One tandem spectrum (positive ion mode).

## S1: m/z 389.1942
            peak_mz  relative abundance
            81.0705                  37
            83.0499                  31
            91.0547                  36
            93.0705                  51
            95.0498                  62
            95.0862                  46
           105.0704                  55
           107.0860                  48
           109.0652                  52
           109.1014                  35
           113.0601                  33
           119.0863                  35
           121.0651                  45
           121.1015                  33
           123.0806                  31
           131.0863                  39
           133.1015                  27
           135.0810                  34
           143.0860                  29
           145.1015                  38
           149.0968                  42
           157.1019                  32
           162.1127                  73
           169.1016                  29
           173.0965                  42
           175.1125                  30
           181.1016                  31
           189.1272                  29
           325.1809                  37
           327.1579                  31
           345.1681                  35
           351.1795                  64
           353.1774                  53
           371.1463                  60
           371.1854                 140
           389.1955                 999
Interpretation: Neutral losses: H2O to 371.1854. Fragments with one fitting formula: 169.1016 C13H13+, 162.1127 C7H16NO3+, 157.1019 C12H13+, 149.0968 C10H13O+, 143.0860 C11H11+, 123.0806 C8H11O+, 121.0651 C8H9O+, 119.0863 C9H11+, 113.0601 C6H9O2+, 109.1014 C8H13+, 109.0652 C7H9O+, 107.0860 C8H11+, 105.0704 C8H9+, 95.0862 C7H11+, 95.0498 C6H7O+, 93.0705 C7H9+, 91.0547 C7H7+, 81.0705 C6H9+. Often a marker: 91.0547 (benzyl or tropylium); isomers are possible. Observed at 6.0 min.

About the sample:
Source given for the study: environmental samples
Mass spectrometer: Q Exactive
Preparation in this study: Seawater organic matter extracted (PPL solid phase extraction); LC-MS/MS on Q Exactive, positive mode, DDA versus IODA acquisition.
Method: IODA acquisition, positive mode
Material: seawater dissolved organic matter
Project: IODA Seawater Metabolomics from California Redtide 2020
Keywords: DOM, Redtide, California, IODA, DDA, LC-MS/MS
